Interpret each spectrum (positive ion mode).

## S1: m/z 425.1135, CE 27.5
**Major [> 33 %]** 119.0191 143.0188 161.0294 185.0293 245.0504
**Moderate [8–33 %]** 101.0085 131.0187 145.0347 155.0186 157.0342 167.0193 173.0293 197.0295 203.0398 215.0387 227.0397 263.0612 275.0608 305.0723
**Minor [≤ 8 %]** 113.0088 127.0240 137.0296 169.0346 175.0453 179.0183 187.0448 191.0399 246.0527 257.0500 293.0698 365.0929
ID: Precursor loses C6H10O5 to 263.0612, C6H12O6 to 245.0504, C12H20O10 to 101.0085.

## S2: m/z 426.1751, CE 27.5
**Major [> 33 %]** 123.0441 [C7H7O2+] 124.0757 [C7H10NO+] 264.1227 [C14H18NO4+]
**Moderate [8–33 %]** 70.0659 [C4H8N+] 139.0387 [C7H7O3+] 142.0863 [C7H12NO2+] 163.0391 [C9H7O3+] 179.0339 [C9H7O4+] 191.0335 [C10H7O4+] 246.1125 [C14H16NO3+] 257.0440 275.0545 287.0541 409.0910
**Minor [≤ 8 %]** 68.9979 [C3HO2+] 85.0288 [C4H5O2+] 111.0080 135.0439 147.0440 [C9H7O2+] 150.0771 167.0338 [C8H7O4+] 201.0547 [C12H9O3+] 203.0337 [C11H7O4+] 229.0500 [C13H9O4+] 233.0440 [C12H9O5+] 245.0439 251.0544
ID: Best ion formula, uncertain: C20H28NO9+.

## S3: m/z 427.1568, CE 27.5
**Major [> 33 %]** 150.0773 [C6H8N5+]
**Moderate [8–33 %]** 123.0441 [C7H7O2+] 139.0388 [C7H7O3+] 191.0337 [C10H7O4+] 257.0440 275.0546 287.0547 295.1147 [C11H15N6O4+] 409.0915
**Minor [≤ 8 %]** 135.0440 163.0388 [C9H7O3+] 167.0337 [C8H7O4+] 179.0335 203.0338 [C11H7O4+] 229.0491 233.0439 [C12H9O5+] 247.0600 265.1263 283.0589 301.0699
ID: Tentatively CC(O)C(NC(=O)N(C)c1ncnc2c1ncn2C1OC(CO)C(O)C1O)C(=O)O (C16H22N6O8, [M+H]+). Class: Purine nucleosides.
Candidates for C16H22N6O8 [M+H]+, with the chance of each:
  CC(O)C(NC(=O)N(C)c1ncnc2c1ncn2C1OC(CO)C(O)C1O)C(=O)O: 0.53
  other: 0.47

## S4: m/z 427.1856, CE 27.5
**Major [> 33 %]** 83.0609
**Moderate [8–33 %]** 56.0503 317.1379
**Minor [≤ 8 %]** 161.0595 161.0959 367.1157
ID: Ranked ion formulas (unconfirmed): C23H27N2O6+ 0.55. Top candidate: [M+H]+ of C23H26N2O6. Under C23H27N2O6+: assigned ions: 317.1379 C18H21O5+, 161.0959 C11H13O+, 83.0609 C4H7N2+, 56.0503 C3H6N+.

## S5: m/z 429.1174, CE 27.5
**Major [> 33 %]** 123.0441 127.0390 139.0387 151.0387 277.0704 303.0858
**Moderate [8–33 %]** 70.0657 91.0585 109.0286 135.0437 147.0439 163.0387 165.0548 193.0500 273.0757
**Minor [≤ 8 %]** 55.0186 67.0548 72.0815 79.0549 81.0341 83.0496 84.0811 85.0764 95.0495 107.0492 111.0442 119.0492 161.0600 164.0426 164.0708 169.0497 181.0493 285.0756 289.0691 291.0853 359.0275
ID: By mass alone: 139.0387 C7H7O3+, 127.0390 C6H7O3+, 123.0441 C7H7O2+, 111.0442 C6H7O2+, 109.0286 C6H5O2+, 95.0495 C6H7O+, 85.0764 C4H9N2+, 84.0811 C5H10N+, 83.0496 C5H7O+, 70.0657 C4H8N+, 67.0548 C5H7+.

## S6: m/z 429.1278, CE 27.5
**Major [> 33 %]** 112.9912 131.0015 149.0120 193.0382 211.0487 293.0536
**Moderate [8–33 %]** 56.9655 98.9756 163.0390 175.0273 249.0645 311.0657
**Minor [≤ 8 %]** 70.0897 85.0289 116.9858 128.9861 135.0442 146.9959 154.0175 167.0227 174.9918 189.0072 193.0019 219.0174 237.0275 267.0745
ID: Precursor loses C6H12O6 to 249.0645. Ranked ion formulas (unconfirmed): C13H25N4O10S+ 0.28.

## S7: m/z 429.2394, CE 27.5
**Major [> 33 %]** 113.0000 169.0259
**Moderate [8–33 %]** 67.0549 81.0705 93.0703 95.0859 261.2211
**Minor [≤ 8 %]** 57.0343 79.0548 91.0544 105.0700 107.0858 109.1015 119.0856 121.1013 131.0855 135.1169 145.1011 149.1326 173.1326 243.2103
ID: Ranked ion formulas (unconfirmed): C22H38O6P+ 0.73. Top candidate: [M+H]+ of C22H37O6P. Under C22H38O6P+: peaks explained: 261.2211 C18H29O+, 243.2103 C18H27+, 169.0259 C4H10O5P+, 145.1011 C11H13+, 135.1169 C10H15+, 131.0855 C10H11+, 121.1013 C9H13+, 113.0000 CH6O4P+, 107.0858 C8H11+, 105.0700 C8H9+, 95.0859 C7H11+, 93.0703 C7H9+, 91.0544 C7H7+, 81.0705 C6H9+, 79.0548 C6H7+, 67.0549 C5H7+, 57.0343 C3H5O+.

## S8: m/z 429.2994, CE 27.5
**Major [> 33 %]** 253.1947 [C19H25+] 271.2051 [C19H27O+]
**Moderate [8–33 %]** 107.0857 [C8H11+] 109.1013 [C8H13+] 121.1012 [C9H13+] 133.1010 [C10H13+] 145.1009 [C11H13+] 147.1166 [C11H15+] 157.1010 [C12H13+] 159.1167 [C12H15+]
**Minor [≤ 8 %]** 67.0549 [C5H7+] 79.0548 81.0705 [C6H9+] 91.0546 [C7H7+] 93.0703 [C7H9+] 95.0859 [C7H11+] 101.0601 [C5H9O2+] 105.0701 [C8H9+] 119.0858 [C9H11+] 131.0854 [C10H11+] 143.0854 [C11H11+] 171.1166 [C13H15+] 173.1324 175.1114 [C12H15O+] 183.1161 197.1325 [C15H17+] 211.1479 [C16H19+] 272.2088 429.2986 [precursor]
ID: Ion C27H41O4+, likely [M+H]+ of C27H40O4; structure open. Class: Steroids and steroid derivatives.

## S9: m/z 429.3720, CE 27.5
**Major [> 33 %]** 165.0909 [C10H13O2+]
**Moderate [8–33 %]** 137.0958 [C9H13O+] 205.1221 [C13H17O2+]
**Minor [≤ 8 %]** 57.0707 69.9770 71.0861 81.0704 [C6H9+] 95.0861 109.1015 [C8H13+] 119.0856 149.0959 [C10H13O+] 166.0939 177.0906 191.1063 429.3715 [precursor]
ID: Ion C29H49O2+, likely [M+H]+ of C29H48O2; structure open. Class: Prenol lipids.
Candidates, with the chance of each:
  Cc1c(C)c2c(c(C)c1O)CCC(C)(C=CCC(C)CCCC(C)CCCC(C)C)O2 as [M+H]+: 0.15
  Cc1c(C)c2c(c(C)c1O)CCC(C)(CCCC(C)CCCC(C)CCCC(C)(C)O)O2 as [M+H-H2O]+: 0.06
  Cc1c(C)c2c(c(C)c1O)CCC(C)(CCCC(C)CC(O)CC(C)CCCC(C)C)O2 as [M+H-H2O]+: 0.03
  other: 0.76

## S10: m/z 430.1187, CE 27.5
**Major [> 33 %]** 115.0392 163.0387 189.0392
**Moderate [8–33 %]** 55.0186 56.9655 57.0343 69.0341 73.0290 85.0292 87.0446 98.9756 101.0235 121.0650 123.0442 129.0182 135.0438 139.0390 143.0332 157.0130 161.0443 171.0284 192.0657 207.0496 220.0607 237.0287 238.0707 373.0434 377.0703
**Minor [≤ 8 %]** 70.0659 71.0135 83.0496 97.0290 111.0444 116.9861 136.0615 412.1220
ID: By mass alone: 161.0443 C6H9O5+, 139.0390 C7H7O3+, 136.0615 C5H6N5+, 129.0182 C5H5O4+, 123.0442 C7H7O2+, 121.0650 C8H9O+, 115.0392 C5H7O3+, 111.0444 C6H7O2+, 101.0235 C4H5O3+, 97.0290 C5H5O2+, 87.0446 C4H7O2+, 83.0496 C5H7O+, 73.0290 C3H5O2+, 69.0341 C4H5O+.

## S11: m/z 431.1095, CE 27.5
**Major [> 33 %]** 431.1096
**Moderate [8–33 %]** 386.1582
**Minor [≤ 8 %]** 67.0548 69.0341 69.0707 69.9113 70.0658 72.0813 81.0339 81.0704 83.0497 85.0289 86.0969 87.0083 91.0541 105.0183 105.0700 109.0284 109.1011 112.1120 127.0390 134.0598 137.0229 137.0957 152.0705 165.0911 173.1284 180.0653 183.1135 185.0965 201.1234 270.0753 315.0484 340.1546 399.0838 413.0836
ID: Precursor loses CH4O to 399.0838. By mass alone: 173.1284 C8H17N2O2+, 152.0705 C8H10NO2+, 127.0390 C6H7O3+, 112.1120 C7H14N+, 109.1011 C8H13+, 109.0284 C6H5O2+, 105.0700 C8H9+, 105.0183 C3H5O4+, 91.0541 C7H7+, 87.0083 C3H3O3+, 86.0969 C5H12N+, 85.0289 C4H5O2+, 83.0497 C5H7O+, 81.0704 C6H9+, 81.0339 C5H5O+, 72.0813 C4H10N+, 69.0341 C4H5O+, 67.0548 C5H7+.

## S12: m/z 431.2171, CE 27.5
**Major [> 33 %]** 431.2173 [precursor]
**Moderate [8–33 %]** 72.0814 [C4H10N+] 413.2065 [C23H29N2O5+ (H2O lost)] 414.1907 [C23H28NO6+ (NH3 lost)]
**Minor [≤ 8 %]** 70.0658 [C4H8N+] 105.0701 [C8H9+] 108.0449 [C6H6NO+] 110.0603 [C6H8NO+] 111.0680 122.0606 [C7H8NO+] 134.0962 [C9H12N+] 135.1039 [C9H13N+•] 138.0911 [C8H12NO+] 143.0854 [C11H11+] 145.1015 [C11H13+] 150.0914 [C9H12NO+] 157.1008 [C12H13+] 162.0912 [C10H12NO+] 162.1149 163.0994 [C10H13NO+•] 167.0853 [C13H11+] 180.1256 [C10H16N2O+•] 185.0956 [C13H13O+] 231.1012 [C14H15O3+] 249.1126 [C14H17O4+] 289.1425 [C17H21O4+] 316.1543 [C18H22NO4+] 334.1636 [C18H24NO5+ (C5H7NO lost)] 342.2067 [C21H28NO3+ (C2H3NO3 lost)] 362.1589 [C19H24NO6+ (C4H7N lost)] 368.1852 [C22H26NO4+ (CH5NO2 lost)] 372.1428 [C20H22NO6+ (C3H9N lost)] 385.2116 [C22H29N2O4+ (CH2O2 lost)] 386.1949 [C22H28NO5+ (CH3NO lost)] 403.2206 415.1966
ID: Ion C23H31N2O6+, likely [M+H]+ of C23H30N2O6; structure open.

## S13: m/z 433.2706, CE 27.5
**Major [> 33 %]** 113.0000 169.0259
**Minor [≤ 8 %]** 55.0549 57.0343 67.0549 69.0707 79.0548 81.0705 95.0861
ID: Ranked ion formulas (unconfirmed): C22H42O6P+ 0.38.

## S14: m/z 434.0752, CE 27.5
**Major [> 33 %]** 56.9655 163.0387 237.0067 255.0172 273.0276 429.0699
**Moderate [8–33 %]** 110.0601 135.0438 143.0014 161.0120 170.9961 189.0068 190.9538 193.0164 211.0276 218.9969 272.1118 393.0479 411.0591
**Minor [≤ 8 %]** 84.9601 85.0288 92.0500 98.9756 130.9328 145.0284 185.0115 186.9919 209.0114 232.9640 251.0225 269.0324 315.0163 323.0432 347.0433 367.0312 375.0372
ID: Reads as metal adduct ion.

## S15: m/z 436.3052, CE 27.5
**Major [> 33 %]** 163.0388 [C9H7O3+] 207.0650 [C11H11O4+] 256.2632 [C16H34NO+] 436.3056 [precursor]
**Moderate [8–33 %]** 57.0707 [C4H9+] 70.0658 [C4H8N+] 88.0762 [C4H10NO+] 102.0916 [C5H12NO+]
**Minor [≤ 8 %]** 67.0549 135.0438 [C8H7O2+]
ID: Ion C25H42NO5+, likely [M+H]+ of C25H41NO5; structure open.
Candidates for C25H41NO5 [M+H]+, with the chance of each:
  CCCCCCCCCCCCN(CCO)CCOC(=O)c1ccc(C(=O)OC)cc1 (in silico): 0.16
  other: 0.84

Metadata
Study organism: Dioscorea bulbifera
Mass spectrometer: Q Exactive
Data set: Reference metabolome of Dioscorea bulbifera, several tissues, redundant spectra removed
